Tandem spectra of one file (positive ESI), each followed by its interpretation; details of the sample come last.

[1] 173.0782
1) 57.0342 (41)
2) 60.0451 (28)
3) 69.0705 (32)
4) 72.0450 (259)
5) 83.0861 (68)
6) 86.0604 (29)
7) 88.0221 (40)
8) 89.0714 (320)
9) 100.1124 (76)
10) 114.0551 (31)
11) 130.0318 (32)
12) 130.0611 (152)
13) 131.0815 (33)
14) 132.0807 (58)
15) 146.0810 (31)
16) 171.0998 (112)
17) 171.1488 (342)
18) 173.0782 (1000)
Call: Low-mass fragments fit 131.0815 C5H11N2O2+, 114.0551 C5H8NO2+. Formula: undetermined. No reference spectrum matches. Observed at 16.3 min.

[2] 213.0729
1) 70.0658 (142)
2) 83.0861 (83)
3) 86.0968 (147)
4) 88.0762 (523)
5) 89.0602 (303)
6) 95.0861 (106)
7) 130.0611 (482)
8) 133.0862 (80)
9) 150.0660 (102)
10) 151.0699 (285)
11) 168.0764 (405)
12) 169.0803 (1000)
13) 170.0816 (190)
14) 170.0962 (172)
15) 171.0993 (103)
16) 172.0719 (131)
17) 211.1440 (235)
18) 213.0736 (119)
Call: Low-mass fragments fit 172.0719 C6H10N3O3+, 133.0862 C6H13O3+, 89.0602 C4H9O2+, 83.0861 C6H11+. Formula: undetermined. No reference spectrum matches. Observed at 16.3 min.

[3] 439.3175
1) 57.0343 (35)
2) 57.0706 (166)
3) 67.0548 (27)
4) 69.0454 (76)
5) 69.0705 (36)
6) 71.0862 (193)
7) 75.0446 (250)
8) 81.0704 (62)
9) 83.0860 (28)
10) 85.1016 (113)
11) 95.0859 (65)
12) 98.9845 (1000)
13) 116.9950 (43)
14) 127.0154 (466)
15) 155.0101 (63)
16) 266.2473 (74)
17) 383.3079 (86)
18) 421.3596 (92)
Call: Low-mass fragments fit 95.0859 C7H11+, 85.1016 C6H13+, 81.0704 C6H9+, 75.0446 C3H7O2+, 71.0862 C5H11+, 69.0454 C3H5N2+. Formula: undetermined. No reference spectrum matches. Observed at 16.3 min.

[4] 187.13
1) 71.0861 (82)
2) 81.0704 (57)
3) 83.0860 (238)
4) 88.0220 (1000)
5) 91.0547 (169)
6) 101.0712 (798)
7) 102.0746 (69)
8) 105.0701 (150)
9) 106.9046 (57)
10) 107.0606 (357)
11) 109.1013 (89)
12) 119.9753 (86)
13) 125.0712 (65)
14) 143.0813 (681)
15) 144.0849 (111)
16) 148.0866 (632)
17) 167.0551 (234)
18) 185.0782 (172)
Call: Formula: undetermined. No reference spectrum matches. Observed at 16.3 min.

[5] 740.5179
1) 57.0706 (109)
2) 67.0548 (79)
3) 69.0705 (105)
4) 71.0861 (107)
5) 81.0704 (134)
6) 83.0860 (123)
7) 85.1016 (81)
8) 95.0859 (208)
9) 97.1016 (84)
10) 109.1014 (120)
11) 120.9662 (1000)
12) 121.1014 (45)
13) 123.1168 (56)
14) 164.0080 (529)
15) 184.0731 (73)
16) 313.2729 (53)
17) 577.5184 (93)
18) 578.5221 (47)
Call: Low-mass fragments fit 123.1168 C9H15+, 109.1014 C8H13+, 97.1016 C7H13+, 95.0859 C7H11+, 85.1016 C6H13+, 83.0860 C6H11+, 81.0704 C6H9+, 71.0861 C5H11+, 69.0705 C5H9+, 67.0548 C5H7+. Formula: undetermined. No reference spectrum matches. Observed at 16.3 min.

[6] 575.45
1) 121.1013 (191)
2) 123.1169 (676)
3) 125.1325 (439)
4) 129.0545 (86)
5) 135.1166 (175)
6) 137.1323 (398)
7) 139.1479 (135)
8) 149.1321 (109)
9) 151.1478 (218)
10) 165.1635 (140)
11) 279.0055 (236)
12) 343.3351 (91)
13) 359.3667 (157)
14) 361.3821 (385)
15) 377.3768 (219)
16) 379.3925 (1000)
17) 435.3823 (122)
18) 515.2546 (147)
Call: Low-mass fragments fit 125.1325 C9H17+, 123.1169 C9H15+, 121.1013 C9H13+. Formula: undetermined. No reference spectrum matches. Observed at 16.4 min.

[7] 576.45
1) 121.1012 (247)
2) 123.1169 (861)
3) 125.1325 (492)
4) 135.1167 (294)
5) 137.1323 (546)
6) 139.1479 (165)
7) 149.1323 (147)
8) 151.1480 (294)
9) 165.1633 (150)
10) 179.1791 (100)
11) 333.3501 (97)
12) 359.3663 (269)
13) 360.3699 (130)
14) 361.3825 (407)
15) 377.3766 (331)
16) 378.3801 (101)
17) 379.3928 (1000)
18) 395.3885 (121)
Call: Low-mass fragments fit 125.1325 C9H17+, 123.1169 C9H15+, 121.1012 C9H13+. Formula: undetermined. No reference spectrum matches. Observed at 16.4 min.

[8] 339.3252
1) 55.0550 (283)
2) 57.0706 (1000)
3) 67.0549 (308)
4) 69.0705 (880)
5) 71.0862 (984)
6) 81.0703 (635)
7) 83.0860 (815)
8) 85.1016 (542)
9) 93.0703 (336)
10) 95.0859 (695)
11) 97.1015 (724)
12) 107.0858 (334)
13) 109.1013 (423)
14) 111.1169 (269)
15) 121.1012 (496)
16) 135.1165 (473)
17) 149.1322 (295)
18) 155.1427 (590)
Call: Low-mass fragments fit 121.1012 C9H13+, 111.1169 C8H15+, 109.1013 C8H13+, 107.0858 C8H11+, 97.1015 C7H13+, 95.0859 C7H11+, 93.0703 C7H9+, 85.1016 C6H13+, 83.0860 C6H11+, 81.0703 C6H9+, 71.0862 C5H11+, 69.0705 C5H9+, 67.0549 C5H7+. Formula: undetermined. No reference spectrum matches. Observed at 16.5 min.

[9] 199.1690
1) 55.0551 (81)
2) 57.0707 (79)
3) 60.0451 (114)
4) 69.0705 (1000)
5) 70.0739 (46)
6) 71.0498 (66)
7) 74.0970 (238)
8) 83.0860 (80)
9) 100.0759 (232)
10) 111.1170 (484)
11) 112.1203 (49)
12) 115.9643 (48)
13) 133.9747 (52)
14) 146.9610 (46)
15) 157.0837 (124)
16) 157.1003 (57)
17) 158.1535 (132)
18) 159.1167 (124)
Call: Low-mass fragments fit 111.1170 C8H15+, 83.0860 C6H11+, 71.0498 C4H7O+, 69.0705 C5H9+. Formula: undetermined. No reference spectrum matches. Observed at 16.5 min.

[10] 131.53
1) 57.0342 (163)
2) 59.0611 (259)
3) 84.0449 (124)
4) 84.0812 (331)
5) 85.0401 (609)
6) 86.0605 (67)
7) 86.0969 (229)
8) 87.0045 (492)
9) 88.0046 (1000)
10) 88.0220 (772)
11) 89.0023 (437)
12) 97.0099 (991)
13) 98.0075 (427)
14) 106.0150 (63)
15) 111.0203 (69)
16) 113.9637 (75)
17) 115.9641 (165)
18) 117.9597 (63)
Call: Formula: undetermined. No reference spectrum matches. Observed at 16.5 min.

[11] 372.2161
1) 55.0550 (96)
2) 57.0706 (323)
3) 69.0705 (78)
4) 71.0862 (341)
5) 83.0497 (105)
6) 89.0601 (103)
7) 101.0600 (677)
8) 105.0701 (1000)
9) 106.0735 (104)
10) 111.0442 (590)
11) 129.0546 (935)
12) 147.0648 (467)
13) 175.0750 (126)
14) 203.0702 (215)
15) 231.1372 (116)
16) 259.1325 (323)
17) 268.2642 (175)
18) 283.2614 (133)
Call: Low-mass fragments fit 129.0546 C6H9O3+, 111.0442 C6H7O2+, 105.0701 C8H9+, 101.0600 C5H9O2+, 89.0601 C4H9O2+, 83.0497 C5H7O+, 71.0862 C5H11+, 69.0705 C5H9+. Formula: undetermined. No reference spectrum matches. Observed at 16.5 min.

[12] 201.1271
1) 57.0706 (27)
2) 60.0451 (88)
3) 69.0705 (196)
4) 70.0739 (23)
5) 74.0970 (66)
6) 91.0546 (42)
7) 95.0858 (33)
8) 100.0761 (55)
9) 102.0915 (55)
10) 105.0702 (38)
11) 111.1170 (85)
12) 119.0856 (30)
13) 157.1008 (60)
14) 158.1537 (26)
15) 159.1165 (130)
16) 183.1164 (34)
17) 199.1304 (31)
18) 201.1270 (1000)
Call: Low-mass fragments fit 119.0856 C9H11+, 111.1170 C8H15+, 105.0702 C8H9+, 95.0858 C7H11+, 91.0546 C7H7+, 69.0705 C5H9+, 57.0706 C4H9+. Formula: undetermined. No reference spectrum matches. Observed at 16.5 min.

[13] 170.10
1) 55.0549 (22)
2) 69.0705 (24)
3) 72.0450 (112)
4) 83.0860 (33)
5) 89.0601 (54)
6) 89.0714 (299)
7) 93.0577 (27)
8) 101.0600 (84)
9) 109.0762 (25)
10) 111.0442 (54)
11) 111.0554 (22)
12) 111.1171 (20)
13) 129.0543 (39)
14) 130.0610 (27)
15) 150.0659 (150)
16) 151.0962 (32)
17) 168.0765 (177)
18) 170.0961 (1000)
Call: Low-mass fragments fit 111.1171 C8H15+, 89.0714 C3H9N2O+, 83.0860 C6H11+, 69.0705 C5H9+, 55.0549 C4H7+. Formula: undetermined. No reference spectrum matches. Observed at 16.5 min.

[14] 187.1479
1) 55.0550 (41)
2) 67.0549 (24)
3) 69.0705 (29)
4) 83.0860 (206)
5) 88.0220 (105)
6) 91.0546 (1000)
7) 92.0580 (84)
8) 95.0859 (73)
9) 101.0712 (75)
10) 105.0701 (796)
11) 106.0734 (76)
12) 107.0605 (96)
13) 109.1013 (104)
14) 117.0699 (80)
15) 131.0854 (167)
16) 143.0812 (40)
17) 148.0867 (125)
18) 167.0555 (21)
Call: Low-mass fragments fit 131.0854 C10H11+, 117.0699 C9H9+, 109.1013 C8H13+, 105.0701 C8H9+, 95.0859 C7H11+, 91.0546 C7H7+, 83.0860 C6H11+. Formula: undetermined. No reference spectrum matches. Observed at 16.5 min.

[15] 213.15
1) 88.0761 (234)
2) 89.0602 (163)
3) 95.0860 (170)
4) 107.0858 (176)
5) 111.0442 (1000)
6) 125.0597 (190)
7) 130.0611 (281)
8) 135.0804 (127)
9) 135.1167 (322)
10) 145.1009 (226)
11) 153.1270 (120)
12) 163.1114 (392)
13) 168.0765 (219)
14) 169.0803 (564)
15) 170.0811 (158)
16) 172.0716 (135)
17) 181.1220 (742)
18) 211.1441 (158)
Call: Low-mass fragments fit 125.0597 C7H9O2+, 111.0442 C6H7O2+, 107.0858 C8H11+, 95.0860 C7H11+, 89.0602 C4H9O2+. Formula: undetermined. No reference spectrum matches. Observed at 16.5 min.

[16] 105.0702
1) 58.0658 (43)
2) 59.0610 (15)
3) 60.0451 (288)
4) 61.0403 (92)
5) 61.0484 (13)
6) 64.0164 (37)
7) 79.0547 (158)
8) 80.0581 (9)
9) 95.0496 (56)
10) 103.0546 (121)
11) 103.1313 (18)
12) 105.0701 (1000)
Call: Low-mass fragments fit 103.0546 C8H7+, 79.0547 C6H7+. Formula: undetermined. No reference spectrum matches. Observed at 16.6 min.

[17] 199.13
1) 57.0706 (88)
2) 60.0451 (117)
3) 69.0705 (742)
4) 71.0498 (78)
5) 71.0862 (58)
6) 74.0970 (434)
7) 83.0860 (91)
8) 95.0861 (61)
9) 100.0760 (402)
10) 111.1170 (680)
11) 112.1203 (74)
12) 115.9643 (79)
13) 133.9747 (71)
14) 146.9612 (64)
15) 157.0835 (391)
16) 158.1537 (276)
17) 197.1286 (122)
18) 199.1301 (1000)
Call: Low-mass fragments fit 71.0862 C5H11+, 57.0706 C4H9+. Formula: undetermined. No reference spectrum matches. Observed at 16.6 min.

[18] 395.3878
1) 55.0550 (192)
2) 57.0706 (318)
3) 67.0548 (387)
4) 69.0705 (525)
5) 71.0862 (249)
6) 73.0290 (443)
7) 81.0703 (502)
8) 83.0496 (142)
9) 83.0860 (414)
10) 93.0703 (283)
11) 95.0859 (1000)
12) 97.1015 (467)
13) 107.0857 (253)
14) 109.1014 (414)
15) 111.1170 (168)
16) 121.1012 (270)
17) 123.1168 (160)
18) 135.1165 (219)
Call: Low-mass fragments fit 123.1168 C9H15+, 121.1012 C9H13+, 111.1170 C8H15+, 109.1014 C8H13+, 107.0857 C8H11+, 97.1015 C7H13+, 95.0859 C7H11+, 93.0703 C7H9+, 83.0860 C6H11+, 83.0496 C5H7O+, 81.0703 C6H9+, 73.0290 C3H5O2+, 71.0862 C5H11+, 69.0705 C5H9+, 67.0548 C5H7+. Formula: undetermined. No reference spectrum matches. Observed at 16.6 min.

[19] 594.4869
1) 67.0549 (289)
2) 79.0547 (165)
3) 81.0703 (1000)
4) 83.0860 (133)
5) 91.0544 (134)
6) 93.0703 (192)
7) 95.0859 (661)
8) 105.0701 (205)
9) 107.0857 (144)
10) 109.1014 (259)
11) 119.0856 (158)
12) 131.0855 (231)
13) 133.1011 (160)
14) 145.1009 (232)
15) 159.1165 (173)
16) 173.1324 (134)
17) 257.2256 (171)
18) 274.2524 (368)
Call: Low-mass fragments fit 133.1011 C10H13+, 131.0855 C10H11+, 119.0856 C9H11+, 109.1014 C8H13+, 107.0857 C8H11+, 105.0701 C8H9+, 95.0859 C7H11+, 93.0703 C7H9+, 91.0544 C7H7+, 83.0860 C6H11+, 81.0703 C6H9+, 79.0547 C6H7+, 67.0549 C5H7+. Formula: undetermined. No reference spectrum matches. Observed at 16.6 min.

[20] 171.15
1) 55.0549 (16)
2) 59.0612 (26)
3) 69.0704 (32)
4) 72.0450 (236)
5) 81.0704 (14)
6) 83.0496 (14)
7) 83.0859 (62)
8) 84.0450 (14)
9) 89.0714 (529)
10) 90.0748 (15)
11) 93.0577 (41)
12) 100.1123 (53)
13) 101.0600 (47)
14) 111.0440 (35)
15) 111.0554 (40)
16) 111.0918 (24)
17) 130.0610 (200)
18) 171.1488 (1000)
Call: Low-mass fragments fit 100.1123 C6H14N+, 89.0714 C3H9N2O+, 83.0859 C6H11+, 72.0450 C3H6NO+, 69.0704 C5H9+. Formula: undetermined. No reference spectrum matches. Observed at 16.6 min.

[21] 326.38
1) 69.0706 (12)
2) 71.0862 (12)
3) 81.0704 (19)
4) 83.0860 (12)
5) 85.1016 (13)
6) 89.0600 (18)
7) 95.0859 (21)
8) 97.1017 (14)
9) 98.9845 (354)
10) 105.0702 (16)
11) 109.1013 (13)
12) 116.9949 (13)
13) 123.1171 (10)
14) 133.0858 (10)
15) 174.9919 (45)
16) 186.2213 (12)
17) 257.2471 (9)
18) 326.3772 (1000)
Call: Low-mass fragments fit 95.0859 C7H11+, 89.0600 C4H9O2+, 81.0704 C6H9+. Formula: undetermined. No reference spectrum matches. Observed at 16.6 min.

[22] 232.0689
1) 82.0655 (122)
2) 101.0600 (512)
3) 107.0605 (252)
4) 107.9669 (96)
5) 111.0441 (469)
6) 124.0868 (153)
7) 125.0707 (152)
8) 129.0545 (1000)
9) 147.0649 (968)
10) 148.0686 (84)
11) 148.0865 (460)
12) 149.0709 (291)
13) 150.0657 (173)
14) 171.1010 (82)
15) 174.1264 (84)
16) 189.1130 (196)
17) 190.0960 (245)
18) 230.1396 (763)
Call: Low-mass fragments fit 124.0868 C6H10N3+, 111.0441 C6H7O2+, 107.0605 C6H7N2+, 101.0600 C5H9O2+, 82.0655 C5H8N+. Formula: undetermined. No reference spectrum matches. Observed at 16.6 min.

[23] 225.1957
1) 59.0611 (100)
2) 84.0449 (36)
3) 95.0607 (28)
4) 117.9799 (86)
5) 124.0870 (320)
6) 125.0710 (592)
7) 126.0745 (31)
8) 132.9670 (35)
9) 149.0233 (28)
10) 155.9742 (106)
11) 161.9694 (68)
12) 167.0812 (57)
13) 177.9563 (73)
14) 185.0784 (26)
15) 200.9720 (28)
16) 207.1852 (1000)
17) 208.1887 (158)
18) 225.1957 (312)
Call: Low-mass fragments fit 125.0710 C6H9N2O+, 59.0611 C2H7N2+. Formula: undetermined. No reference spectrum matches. Observed at 16.7 min.

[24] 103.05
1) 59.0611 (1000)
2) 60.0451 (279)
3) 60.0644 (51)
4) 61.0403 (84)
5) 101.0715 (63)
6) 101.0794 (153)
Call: Low-mass fragments fit 60.0451 C2H6NO+, 59.0611 C2H7N2+. Formula: undetermined. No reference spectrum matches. Observed at 16.7 min.

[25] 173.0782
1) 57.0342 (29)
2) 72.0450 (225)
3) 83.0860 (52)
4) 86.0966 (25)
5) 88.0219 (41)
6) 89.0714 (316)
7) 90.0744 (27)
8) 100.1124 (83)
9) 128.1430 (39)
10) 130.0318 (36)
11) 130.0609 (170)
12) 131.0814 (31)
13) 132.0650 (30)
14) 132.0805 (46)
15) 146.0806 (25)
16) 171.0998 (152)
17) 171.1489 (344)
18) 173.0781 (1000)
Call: Low-mass fragments fit 131.0814 C5H11N2O2+. Formula: undetermined. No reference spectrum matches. Observed at 16.7 min.

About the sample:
Sample origin: Nostoc punctiforme
Instrument: Q Exactive
Preparation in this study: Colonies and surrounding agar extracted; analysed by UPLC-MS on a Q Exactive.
This injection: extract: colony and surrounding agar; strain: ATCC 29133 (PCC 73102); genotype: pks2 knockout; medium: BG11 agar (with nitrogen)
Title: Nostoc punctiforme ATCC 29133
